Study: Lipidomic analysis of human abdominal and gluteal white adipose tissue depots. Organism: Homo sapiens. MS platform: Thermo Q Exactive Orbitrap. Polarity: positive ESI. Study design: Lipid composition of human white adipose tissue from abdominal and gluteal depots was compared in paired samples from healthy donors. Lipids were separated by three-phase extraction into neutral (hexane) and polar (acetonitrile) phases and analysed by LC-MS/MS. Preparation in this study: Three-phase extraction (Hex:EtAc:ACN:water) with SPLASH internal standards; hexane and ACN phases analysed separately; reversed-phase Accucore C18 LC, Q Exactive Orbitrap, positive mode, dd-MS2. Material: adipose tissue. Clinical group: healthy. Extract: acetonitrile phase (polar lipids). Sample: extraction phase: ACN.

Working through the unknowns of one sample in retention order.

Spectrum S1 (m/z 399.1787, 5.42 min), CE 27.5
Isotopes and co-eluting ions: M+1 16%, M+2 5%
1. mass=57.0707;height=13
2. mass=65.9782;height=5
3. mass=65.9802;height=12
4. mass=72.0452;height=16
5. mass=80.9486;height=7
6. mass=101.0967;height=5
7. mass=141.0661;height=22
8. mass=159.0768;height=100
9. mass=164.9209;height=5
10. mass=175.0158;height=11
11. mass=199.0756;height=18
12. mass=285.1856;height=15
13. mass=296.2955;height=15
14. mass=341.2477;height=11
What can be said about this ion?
Composition C18H32KO7+; not identified further. This ion alone may not settle the call. Much of the strong signal is not assigned to this ion.

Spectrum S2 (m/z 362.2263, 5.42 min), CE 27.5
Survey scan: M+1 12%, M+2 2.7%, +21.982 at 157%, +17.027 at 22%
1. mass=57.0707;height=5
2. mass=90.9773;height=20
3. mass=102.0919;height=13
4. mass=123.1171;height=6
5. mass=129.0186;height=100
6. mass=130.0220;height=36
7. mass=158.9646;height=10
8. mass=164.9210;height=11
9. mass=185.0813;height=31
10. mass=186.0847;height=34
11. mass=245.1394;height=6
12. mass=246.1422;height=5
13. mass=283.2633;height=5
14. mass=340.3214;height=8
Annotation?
[M+H]+ of C18H32O7, probably Tributyl citrate, CCCCOC(=O)CC(O)(CC(=O)OCCCC)C(=O)OCCCC. What was isolated is the M+1 isotope of that ion. (p = 0.77)

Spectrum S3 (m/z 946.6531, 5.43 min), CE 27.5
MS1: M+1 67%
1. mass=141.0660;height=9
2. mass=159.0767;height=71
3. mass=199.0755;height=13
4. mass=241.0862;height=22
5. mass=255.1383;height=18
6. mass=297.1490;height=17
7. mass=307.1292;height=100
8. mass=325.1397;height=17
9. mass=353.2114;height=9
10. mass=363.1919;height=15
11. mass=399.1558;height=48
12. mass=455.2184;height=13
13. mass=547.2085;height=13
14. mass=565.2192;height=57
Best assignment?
By mass alone: 159.0767 C6H11N2O3+, 141.0660 C6H9N2O2+.

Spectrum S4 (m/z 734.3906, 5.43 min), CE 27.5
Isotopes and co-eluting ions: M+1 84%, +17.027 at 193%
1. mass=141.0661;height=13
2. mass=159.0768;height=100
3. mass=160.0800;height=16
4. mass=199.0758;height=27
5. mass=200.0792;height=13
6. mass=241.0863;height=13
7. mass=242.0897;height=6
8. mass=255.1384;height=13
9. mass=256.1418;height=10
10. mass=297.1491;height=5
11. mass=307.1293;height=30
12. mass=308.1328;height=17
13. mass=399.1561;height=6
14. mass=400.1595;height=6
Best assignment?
By mass alone: 159.0768 C6H11N2O3+, 141.0661 C6H9N2O2+.

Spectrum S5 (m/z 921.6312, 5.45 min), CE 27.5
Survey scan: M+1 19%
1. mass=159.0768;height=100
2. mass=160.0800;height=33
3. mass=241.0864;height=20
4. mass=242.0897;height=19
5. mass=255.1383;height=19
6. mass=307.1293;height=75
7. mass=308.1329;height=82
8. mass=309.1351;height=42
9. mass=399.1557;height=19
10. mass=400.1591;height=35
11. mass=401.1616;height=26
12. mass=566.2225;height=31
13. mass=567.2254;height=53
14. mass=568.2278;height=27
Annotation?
By mass alone: 159.0768 C6H11N2O3+.

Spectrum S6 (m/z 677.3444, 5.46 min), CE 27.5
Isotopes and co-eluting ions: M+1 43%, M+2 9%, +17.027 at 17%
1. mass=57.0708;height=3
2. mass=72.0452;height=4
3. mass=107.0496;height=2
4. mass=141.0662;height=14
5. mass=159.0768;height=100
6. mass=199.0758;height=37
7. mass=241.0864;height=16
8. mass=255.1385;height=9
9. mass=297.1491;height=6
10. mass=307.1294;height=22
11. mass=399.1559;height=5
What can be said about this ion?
By mass alone: 159.0768 C6H11N2O3+, 141.0662 C6H9N2O2+. Tentative formulas, best first: C38H49N2O9+ (92% of fragment height).

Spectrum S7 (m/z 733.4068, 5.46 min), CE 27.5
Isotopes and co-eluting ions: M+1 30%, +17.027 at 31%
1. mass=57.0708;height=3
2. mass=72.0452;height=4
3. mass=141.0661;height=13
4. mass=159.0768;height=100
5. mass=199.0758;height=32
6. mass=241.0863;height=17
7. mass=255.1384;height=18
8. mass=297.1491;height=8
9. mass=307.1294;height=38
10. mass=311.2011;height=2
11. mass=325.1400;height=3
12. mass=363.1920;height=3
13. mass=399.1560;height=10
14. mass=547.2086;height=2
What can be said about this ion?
By mass alone: 159.0768 C6H11N2O3+, 141.0661 C6H9N2O2+. Tentative formulas, best first: C42H57N2O9+ (91% of fragment height).

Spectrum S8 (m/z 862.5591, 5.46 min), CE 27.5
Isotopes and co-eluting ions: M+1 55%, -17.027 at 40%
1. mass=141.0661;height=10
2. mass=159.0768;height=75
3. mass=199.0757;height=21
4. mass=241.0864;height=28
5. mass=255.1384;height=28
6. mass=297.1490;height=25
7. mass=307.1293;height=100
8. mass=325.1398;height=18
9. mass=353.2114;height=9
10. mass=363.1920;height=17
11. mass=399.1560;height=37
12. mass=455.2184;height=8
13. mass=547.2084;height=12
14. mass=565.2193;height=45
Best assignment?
By mass alone: 159.0768 C6H11N2O3+, 141.0661 C6H9N2O2+.

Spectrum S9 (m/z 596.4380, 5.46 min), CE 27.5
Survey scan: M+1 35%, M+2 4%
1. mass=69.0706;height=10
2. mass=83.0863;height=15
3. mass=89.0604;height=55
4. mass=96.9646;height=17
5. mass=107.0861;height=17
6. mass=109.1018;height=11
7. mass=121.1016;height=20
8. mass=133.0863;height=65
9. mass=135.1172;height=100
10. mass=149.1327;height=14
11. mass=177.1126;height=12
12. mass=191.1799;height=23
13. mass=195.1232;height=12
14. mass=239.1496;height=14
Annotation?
Best ion formula, uncertain: C30H62NO10+. (p = 0.52).
Annotated peaks: 69.0706 = C5H9+; 83.0863 = C6H11+; 89.0604 = C4H9O2+; 107.0861 = C8H11+; 109.1018 = C8H13+; 121.1016 = C9H13+; 133.0863 = C6H13O3+; 135.1172 = C10H15+; 149.1327 = C11H17+; 177.1126 = C8H17O4+; 191.1799 = C14H23+; 195.1232 = C8H19O5+; 239.1496 = C10H23O6+

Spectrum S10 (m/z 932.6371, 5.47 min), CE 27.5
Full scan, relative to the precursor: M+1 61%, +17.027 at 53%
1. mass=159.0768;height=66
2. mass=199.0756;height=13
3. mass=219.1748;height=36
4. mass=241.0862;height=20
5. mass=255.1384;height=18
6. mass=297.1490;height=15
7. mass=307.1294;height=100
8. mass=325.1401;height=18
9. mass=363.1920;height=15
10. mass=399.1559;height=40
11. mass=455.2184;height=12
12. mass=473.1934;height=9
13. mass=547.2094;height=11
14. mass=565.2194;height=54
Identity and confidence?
By mass alone: 159.0768 C6H11N2O3+.

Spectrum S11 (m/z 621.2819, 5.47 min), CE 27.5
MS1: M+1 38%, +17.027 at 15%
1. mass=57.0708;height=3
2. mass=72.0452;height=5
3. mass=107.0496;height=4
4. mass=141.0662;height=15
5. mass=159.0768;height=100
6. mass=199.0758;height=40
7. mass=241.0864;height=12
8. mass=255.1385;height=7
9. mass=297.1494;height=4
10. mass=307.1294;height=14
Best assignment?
By mass alone: 159.0768 C6H11N2O3+, 141.0662 C6H9N2O2+. Tentative formulas, best first: C34H41N2O9+ (88% of fragment height).

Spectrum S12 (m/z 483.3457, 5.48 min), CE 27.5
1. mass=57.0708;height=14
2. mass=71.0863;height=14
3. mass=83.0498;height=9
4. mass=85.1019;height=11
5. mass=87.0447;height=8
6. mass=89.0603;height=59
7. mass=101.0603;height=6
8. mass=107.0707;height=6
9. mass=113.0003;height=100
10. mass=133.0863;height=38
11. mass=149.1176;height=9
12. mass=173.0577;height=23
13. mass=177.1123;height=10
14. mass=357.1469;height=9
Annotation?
Best ion formula, uncertain: C29H48NaO4+. This spectrum alone may not be enough to confirm it. (p = 0.77) The spectrum may be mixed.
Annotated peaks: 57.0708 = C4H9+; 71.0863 = C5H11+; 83.0498 = C5H7O+; 85.1019 = C6H13+; 87.0447 = C4H7O2+; 101.0603 = C5H9O2+; 107.0707 = C4H11O3+; 149.1176 = C7H17O3+; 173.0577 = C9H10NaO2+

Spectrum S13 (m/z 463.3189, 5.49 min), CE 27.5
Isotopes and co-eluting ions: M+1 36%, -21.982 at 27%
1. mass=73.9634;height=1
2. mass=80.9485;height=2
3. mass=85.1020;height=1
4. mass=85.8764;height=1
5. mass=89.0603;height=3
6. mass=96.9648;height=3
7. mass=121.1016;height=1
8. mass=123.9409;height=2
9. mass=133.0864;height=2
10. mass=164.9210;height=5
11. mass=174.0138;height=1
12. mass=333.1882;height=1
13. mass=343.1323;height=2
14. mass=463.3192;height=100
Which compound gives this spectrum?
By mass alone: 133.0864 C6H13O3+, 121.1016 C9H13+, 89.0603 C4H9O2+.

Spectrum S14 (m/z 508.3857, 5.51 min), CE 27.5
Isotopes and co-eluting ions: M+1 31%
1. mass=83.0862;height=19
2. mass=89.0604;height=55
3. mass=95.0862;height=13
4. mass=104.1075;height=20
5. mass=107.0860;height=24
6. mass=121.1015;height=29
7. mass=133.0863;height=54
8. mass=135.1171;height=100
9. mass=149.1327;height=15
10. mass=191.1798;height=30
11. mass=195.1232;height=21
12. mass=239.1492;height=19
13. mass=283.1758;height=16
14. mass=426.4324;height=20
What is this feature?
C26H54NO8+; most likely C26H50O8 as [M+NH4]+. No structure assigned. (p = 0.76).
Annotated peaks: 83.0862 = C6H11+; 89.0604 = C4H9O2+; 95.0862 = C7H11+; 107.0860 = C8H11+; 121.1015 = C9H13+; 133.0863 = C6H13O3+; 135.1171 = C10H15+; 149.1327 = C11H17+; 191.1798 = C14H23+; 195.1232 = C8H19O5+; 239.1492 = C10H23O6+; 283.1758 = C12H27O7+

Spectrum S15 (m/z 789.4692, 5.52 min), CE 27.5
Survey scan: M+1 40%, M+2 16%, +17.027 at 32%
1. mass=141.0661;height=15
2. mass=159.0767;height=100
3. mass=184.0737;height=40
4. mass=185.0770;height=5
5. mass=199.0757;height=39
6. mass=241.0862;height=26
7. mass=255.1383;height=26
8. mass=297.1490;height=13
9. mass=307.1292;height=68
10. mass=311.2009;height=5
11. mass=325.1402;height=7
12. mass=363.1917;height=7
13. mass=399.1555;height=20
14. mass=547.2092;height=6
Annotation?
By mass alone: 159.0767 C6H11N2O3+, 141.0661 C6H9N2O2+.

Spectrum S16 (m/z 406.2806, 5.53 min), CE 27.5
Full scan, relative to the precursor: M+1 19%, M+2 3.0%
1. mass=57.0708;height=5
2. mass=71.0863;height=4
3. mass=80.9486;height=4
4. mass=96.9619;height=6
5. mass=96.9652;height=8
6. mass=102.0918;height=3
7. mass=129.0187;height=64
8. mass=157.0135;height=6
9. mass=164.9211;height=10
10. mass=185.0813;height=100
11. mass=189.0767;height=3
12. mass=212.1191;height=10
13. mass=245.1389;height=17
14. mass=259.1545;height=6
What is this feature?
[M+NH4]+ of C20H36O7; a weak lead is CCCCCCOC(=O)C(O)(CC(=O)OCCCC)CC(=O)OCCCC or something close to it. (p = 0.52).
Annotated peaks: 57.0708 = C4H9+; 71.0863 = C5H11+; 129.0187 = C5H5O4+; 157.0135 = C6H5O5+; 185.0813 = C9H13O4+; 245.1389 = C12H21O5+; 259.1545 = C13H23O5+
Candidates for C20H36O7 [M+NH4]+, with the chance of each: CCCCCCOC(=O)C(O)(CC(=O)OCCCC)CC(=O)OCCCC 0.41; CCCCCCOC(=O)CC(O)(CC(=O)OCCCC)C(=O)OCCCC (in silico) 0.07; something else 0.52

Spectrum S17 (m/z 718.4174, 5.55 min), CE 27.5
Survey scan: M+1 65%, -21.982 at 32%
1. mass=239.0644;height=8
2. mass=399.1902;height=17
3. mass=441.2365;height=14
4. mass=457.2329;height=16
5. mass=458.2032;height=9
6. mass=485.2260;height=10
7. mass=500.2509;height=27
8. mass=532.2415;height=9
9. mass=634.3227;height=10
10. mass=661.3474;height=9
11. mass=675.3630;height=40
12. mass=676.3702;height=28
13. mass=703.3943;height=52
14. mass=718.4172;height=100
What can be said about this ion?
Neutral losses: C3H6 to 676.3702.

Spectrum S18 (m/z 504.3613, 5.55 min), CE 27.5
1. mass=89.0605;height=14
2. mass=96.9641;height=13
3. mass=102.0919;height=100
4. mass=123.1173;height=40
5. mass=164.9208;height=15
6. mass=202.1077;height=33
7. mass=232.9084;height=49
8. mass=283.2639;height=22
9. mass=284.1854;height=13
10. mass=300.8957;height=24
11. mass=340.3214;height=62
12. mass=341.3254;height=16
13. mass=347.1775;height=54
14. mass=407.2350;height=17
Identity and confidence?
By mass alone: 123.1173 C9H15+, 102.0919 C5H12NO+, 89.0605 C4H9O2+. Tentative formulas, best first: C30H51NO3P+ (58% of fragment height). The spectrum may be mixed.

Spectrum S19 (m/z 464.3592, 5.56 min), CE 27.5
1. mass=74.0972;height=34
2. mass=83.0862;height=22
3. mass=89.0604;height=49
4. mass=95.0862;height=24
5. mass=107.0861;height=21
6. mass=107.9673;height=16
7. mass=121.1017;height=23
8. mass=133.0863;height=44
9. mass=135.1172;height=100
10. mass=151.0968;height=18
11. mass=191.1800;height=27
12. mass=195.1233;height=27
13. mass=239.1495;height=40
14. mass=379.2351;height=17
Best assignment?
Best ion formula, uncertain: C24H50NO7+. This spectrum alone may not be enough to confirm it. (p = 0.81) The spectrum may be mixed.
Annotated peaks: 83.0862 = C6H11+; 95.0862 = C7H11+; 107.0861 = C8H11+; 121.1017 = C9H13+; 135.1172 = C10H15+; 151.0968 = C6H15O4+; 191.1800 = C14H23+; 195.1233 = C8H19O5+; 239.1495 = C10H23O6+

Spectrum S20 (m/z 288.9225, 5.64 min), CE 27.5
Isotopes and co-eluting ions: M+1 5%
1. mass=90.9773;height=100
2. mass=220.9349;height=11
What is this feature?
Likely inorganic or metal-containing ion. (p = 0.80)

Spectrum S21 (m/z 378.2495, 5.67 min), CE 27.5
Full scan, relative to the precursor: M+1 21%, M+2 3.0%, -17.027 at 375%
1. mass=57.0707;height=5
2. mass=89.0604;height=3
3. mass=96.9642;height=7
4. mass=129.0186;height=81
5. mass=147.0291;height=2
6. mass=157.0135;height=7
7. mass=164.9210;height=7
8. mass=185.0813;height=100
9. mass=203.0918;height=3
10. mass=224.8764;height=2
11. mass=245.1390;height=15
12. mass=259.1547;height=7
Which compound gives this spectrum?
[M+NH4]+ of C18H32O7, probably Tributyl citrate, CCCCOC(=O)CC(O)(CC(=O)OCCCC)C(=O)OCCCC. Likely class: Carboxylic acids and derivatives. (p = 0.73).
Annotated peaks: 57.0707 = C4H9+; 129.0186 = C5H5O4+; 157.0135 = C6H5O5+; 185.0813 = C9H13O4+; 245.1390 = C12H21O5+; 259.1547 = C13H23O5+
Candidates for C18H32O7 [M+NH4]+, with the chance of each: Tributyl citrate, CCCCOC(=O)CC(O)(CC(=O)OCCCC)C(=O)OCCCC 0.73; tris(2-methylpropyl) 2-hydroxypropane-1,2,3-tricarboxylate, CC(C)COC(=O)CC(O)(CC(=O)OCC(C)C)C(=O)OCC(C)C 0.05; dibutyl 2-(1-butylperoxyethenyl)-2-hydroxybutanedioate, C=C(OOCCCC)C(O)(CC(=O)OCCCC)C(=O)OCCCC 0.03; something else 0.19

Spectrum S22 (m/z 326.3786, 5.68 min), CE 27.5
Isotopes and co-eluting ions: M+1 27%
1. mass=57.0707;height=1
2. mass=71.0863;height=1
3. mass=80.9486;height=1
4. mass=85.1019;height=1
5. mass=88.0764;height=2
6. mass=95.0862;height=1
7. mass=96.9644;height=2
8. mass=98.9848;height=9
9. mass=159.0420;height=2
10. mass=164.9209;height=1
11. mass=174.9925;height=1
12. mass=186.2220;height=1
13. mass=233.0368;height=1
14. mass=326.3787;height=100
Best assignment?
Best ion formula, uncertain: C22H48N+.

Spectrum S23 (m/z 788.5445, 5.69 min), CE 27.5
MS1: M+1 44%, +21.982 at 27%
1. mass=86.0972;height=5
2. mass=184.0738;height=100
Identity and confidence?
Probably PS 36:2, C42H78NO10P, as [M+H]+. (p = 0.84).
Annotated peaks: 86.0972 = C5H12N+; 184.0738 = C5H15NO4P+

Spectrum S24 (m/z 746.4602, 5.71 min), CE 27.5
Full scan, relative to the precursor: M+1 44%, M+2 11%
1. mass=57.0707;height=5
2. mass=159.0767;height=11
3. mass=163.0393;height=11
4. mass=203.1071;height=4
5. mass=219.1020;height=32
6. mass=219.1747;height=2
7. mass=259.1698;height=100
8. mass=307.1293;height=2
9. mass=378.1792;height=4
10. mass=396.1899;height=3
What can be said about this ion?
By mass alone: 159.0767 C6H11N2O3+. Tentative formulas, best first: C40H64N3O10+ (95% of fragment height).

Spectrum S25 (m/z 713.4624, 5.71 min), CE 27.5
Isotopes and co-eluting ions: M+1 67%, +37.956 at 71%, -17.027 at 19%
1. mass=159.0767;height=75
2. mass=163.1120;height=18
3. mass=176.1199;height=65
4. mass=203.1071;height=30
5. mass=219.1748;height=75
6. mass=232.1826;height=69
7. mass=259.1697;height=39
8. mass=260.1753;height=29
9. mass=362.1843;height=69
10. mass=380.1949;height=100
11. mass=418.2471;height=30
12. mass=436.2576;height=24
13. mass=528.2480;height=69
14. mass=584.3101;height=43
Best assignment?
By mass alone: 163.1120 C11H15O+, 159.0767 C6H11N2O3+.

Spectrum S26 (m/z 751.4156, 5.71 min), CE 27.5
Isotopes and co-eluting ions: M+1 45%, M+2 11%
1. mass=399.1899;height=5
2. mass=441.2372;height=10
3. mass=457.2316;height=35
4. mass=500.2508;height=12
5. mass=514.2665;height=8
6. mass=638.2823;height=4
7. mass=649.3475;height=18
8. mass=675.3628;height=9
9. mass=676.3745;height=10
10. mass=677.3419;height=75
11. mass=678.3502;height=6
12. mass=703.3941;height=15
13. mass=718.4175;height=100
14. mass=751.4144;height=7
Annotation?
Tentative formulas, best first: C35H64N2O13P+ (93% of fragment height).

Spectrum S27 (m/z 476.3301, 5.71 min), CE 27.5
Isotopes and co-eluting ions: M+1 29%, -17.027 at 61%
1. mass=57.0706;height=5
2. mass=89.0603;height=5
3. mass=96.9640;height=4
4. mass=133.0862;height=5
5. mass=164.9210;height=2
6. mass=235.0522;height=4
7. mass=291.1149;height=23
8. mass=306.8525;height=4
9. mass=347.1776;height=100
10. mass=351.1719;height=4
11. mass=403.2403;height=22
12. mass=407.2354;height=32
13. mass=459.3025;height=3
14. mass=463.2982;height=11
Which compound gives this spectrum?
Tentatively bis(2,4-ditert-butylphenyl) hydrogen phosphite, CC(C)(C)c1ccc(OP(O)Oc2ccc(C(C)(C)C)cc2C(C)(C)C)c(C(C)(C)C)c1 (C28H43O3P, [M+NH4]+). (p = 0.57).
Annotated peaks: 57.0706 = C4H9+; 291.1149 = C16H20O3P+; 347.1776 = C20H28O3P+; 403.2403 = C24H36O3P+ (loss of C4H11N)
Candidates for C28H43O3P [M+NH4]+, with the chance of each: bis(2,4-ditert-butylphenyl) hydrogen phosphite, CC(C)(C)c1ccc(OP(O)Oc2ccc(C(C)(C)C)cc2C(C)(C)C)c(C(C)(C)C)c1 0.57; something else 0.43

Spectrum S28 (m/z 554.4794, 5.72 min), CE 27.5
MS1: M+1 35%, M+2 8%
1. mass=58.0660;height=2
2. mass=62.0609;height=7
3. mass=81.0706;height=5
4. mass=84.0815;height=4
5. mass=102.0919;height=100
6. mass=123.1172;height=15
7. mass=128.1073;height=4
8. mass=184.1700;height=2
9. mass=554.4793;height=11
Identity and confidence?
Composition C33H64NO5+; not identified further. A better scan would help confirm this. (p = 0.95).
Annotated peaks: 62.0609 = C2H8NO+; 81.0706 = C6H9+; 102.0919 = C5H12NO+; 123.1172 = C9H15+; 128.1073 = C7H14NO+; 554.4793 = C33H64NO5+ precursor

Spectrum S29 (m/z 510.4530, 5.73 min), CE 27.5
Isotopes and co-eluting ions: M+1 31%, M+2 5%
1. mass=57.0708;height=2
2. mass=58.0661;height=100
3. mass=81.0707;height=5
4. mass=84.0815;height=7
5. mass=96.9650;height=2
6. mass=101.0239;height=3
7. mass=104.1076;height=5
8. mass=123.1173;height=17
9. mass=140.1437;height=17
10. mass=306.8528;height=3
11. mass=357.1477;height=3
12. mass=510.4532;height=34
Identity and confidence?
By mass alone: 140.1437 C9H18N+, 123.1173 C9H15+, 84.0815 C5H10N+.
